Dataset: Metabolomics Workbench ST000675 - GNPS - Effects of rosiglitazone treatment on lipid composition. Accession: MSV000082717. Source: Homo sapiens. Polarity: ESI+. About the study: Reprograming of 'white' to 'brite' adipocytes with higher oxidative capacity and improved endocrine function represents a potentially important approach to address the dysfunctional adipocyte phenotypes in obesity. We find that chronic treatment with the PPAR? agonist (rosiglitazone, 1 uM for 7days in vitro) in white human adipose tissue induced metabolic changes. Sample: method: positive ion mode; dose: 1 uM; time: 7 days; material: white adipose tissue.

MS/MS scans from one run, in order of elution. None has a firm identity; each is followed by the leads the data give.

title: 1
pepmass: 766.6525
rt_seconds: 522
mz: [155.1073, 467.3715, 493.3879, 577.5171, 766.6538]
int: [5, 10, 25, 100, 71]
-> Ion formula probably C46H88NO7+.
Assigned peaks: 155.1073 C9H15O2+; 467.3715 C28H51O5+; 493.3879 C30H53O5+; 577.5171 C37H69O4+; 766.6538 precursor

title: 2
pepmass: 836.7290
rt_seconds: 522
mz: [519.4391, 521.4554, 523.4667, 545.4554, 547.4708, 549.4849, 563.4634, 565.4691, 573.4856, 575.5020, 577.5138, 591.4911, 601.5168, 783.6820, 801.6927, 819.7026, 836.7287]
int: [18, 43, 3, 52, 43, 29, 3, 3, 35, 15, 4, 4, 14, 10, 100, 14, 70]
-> Ion formula probably C51H98NO7+.
Assigned peaks: 519.4391 C33H59O4+; 521.4554 C33H61O4+; 547.4708 C35H63O4+; 549.4849 C35H65O4+; 575.5020 C37H67O4+; 783.6820 C51H91O5+ (loss of 2 H2O + NH3); 801.6927 C51H93O6+ (loss of H2O + NH3); 819.7026 C51H95O7+ (loss of NH3); 836.7287 precursor

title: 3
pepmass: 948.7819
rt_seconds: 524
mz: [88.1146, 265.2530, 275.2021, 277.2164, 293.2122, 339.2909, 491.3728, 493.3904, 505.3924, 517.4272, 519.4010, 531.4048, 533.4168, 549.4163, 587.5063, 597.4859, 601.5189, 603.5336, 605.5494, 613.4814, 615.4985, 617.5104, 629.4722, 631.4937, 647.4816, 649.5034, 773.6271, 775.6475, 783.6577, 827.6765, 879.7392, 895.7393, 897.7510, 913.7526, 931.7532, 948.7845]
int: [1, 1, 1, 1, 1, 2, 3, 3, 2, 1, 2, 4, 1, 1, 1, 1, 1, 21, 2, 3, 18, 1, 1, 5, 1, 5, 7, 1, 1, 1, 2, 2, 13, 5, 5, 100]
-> Ion formula probably C57H106NO9+.
Assigned peaks: 275.2021 C18H27O2+; 277.2164 C18H29O2+; 293.2122 C18H29O3+; 339.2909 C21H39O3+; 493.3904 C30H53O5+; 505.3924 C31H53O5+; 517.4272 C33H57O4+; 519.4010 C39H51+; 531.4048 C33H55O5+; 587.5063 C38H67O4+; 601.5189 C39H69O4+; 603.5336 C39H71O4+; 605.5494 C39H73O4+; 615.4985 C39H67O5+; 631.4937 C39H67O6+; 649.5034 C39H69O7+; 773.6271 C48H85O7+; 775.6475 C48H87O7+; 895.7393 C57H99O7+ (loss of 2 H2O + NH3); 913.7526 C57H101O8+ (loss of H2O + NH3); 948.7845 precursor

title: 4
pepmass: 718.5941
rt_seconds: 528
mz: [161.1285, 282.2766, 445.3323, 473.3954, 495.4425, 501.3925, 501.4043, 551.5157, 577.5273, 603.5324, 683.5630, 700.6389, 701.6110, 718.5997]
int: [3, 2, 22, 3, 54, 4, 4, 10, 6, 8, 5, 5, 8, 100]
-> Ion C44H80NO6+, likely [M+NH4]+ of C44H76O6; structure open. This scan alone may not settle the call.
Assigned peaks: 445.3323 C28H45O4+; 495.4425 C31H59O4+; 501.3925 C32H53O4+; 551.5157 C39H67O+; 603.5324 C39H71O4+; 683.5630 C44H75O5+ (loss of H2O + NH3); 718.5997 precursor

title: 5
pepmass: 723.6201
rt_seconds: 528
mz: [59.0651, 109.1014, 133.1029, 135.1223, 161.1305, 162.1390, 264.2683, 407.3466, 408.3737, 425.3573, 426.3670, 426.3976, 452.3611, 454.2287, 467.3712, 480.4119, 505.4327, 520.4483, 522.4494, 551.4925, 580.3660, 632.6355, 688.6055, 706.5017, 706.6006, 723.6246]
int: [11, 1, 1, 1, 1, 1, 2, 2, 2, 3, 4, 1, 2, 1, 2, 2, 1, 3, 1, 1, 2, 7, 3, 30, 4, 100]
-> Ion formula probably C43H83N2O6+. This ion alone may not settle the call.

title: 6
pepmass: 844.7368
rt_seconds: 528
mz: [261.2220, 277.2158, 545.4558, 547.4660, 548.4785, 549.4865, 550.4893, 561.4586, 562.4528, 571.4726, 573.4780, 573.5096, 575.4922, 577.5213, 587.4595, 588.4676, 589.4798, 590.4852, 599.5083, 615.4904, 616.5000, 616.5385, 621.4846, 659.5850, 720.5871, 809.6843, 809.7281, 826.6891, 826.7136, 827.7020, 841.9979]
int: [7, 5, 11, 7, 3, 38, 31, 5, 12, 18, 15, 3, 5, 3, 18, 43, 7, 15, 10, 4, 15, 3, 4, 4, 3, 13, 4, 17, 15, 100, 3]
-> The ion is C53H98NO6+. Class: Glycerolipids.
Assigned peaks: 261.2220 C18H29O+; 277.2158 C18H29O2+; 545.4558 C35H61O4+; 549.4865 C35H65O4+; 550.4893 C34H64NO4+; 562.4528 C34H60NO5+; 571.4726 C37H63O4+; 588.4676 C36H62NO5+; 589.4798 C37H65O5+; 599.5083 C39H67O4+; 616.5000 C38H66NO5+

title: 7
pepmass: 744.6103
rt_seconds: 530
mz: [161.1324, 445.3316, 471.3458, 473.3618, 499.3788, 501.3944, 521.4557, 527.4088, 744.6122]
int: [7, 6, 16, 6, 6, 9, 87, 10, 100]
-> Ion formula probably C46H82NO6+.
Assigned peaks: 161.1324 C12H17+; 445.3316 C28H45O4+; 471.3458 C30H47O4+; 473.3618 C30H49O4+; 499.3788 C32H51O4+; 501.3944 C32H53O4+; 521.4557 C33H61O4+; 527.4088 C34H55O4+; 744.6122 precursor

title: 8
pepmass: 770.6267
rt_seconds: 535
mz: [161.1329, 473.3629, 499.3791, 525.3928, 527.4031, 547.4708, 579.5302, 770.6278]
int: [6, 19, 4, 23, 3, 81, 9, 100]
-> Ion formula probably C48H84NO6+.
Assigned peaks: 161.1329 C12H17+; 473.3629 C30H49O4+; 499.3791 C32H51O4+; 525.3928 C34H53O4+; 547.4708 C35H63O4+; 770.6278 precursor

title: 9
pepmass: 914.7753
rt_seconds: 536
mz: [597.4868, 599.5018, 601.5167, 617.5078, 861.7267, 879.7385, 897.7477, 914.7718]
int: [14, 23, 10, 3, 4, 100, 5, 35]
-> The ion is C57H104NO7+.

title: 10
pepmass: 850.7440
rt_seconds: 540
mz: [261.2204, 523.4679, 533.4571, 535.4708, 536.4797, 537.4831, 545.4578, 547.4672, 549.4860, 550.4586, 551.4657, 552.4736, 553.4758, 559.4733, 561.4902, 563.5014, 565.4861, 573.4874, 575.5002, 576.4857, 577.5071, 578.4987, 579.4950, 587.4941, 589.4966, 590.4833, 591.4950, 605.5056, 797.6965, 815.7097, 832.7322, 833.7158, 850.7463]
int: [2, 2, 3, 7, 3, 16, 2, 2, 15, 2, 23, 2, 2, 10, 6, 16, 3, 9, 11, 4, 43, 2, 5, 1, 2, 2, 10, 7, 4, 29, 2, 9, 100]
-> Ion C52H100NO7+, likely [M+NH4]+ of C52H96O7; structure open.
Assigned peaks: 261.2204 C18H29O+; 533.4571 C34H61O4+; 535.4708 C34H63O4+; 549.4860 C35H65O4+; 551.4657 C34H63O5+; 561.4902 C36H65O4+; 563.5014 C36H67O4+; 565.4861 C35H65O5+; 575.5002 C37H67O4+; 576.4857 C32H66NO7+; 577.5071 C33H69O7+; 578.4987 C32H68NO7+; 591.4950 C37H67O5+; 815.7097 C52H95O6+ (loss of H2O + NH3); 850.7463 precursor

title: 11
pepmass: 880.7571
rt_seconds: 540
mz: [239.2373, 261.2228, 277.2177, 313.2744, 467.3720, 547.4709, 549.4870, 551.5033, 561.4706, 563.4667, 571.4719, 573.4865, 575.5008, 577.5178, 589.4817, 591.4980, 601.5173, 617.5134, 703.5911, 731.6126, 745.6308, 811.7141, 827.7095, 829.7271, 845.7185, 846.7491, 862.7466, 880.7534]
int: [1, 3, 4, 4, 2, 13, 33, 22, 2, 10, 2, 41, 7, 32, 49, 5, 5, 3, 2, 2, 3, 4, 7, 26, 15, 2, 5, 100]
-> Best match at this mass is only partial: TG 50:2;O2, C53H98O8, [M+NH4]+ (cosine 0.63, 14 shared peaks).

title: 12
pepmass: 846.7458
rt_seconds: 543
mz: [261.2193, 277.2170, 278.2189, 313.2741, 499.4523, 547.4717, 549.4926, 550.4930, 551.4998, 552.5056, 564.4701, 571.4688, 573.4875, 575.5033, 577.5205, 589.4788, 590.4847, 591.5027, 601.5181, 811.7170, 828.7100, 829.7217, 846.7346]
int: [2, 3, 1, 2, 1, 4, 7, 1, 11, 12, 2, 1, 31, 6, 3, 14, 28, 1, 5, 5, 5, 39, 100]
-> The ion is C53H100NO6+.

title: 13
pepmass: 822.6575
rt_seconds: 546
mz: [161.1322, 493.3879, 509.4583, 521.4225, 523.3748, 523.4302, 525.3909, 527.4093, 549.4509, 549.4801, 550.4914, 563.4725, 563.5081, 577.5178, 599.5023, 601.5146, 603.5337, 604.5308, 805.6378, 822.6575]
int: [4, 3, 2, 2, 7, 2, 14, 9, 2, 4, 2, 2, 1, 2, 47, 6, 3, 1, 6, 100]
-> Ion C52H88NO6+, likely [M+NH4]+ of C52H84O6; structure open.
Assigned peaks: 161.1322 C12H17+; 493.3879 C30H53O5+; 509.4583 C32H61O4+; 521.4225 C32H57O5+; 525.3909 C34H53O4+; 527.4093 C34H55O4+; 549.4509 C34H61O5+; 577.5178 C37H69O4+; 599.5023 C39H67O4+; 603.5337 C39H71O4+; 805.6378 C52H85O6+ (loss of NH3); 822.6575 precursor

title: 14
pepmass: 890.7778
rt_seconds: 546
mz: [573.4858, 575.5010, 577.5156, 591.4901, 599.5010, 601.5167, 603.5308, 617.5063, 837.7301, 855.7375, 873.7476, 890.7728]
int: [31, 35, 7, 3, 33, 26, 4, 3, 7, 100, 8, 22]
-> The ion is C55H104NO7+.

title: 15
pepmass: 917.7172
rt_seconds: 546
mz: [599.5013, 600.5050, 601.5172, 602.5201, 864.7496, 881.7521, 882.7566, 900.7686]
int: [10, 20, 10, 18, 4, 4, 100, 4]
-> The ion is C57H98NaO7+. This ion alone may not settle the call. Some main peaks are unassigned, so the spectrum may be mixed.

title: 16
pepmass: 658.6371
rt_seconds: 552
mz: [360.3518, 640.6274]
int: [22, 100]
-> Likely inorganic or metal-containing ion. This scan alone may not settle the call.
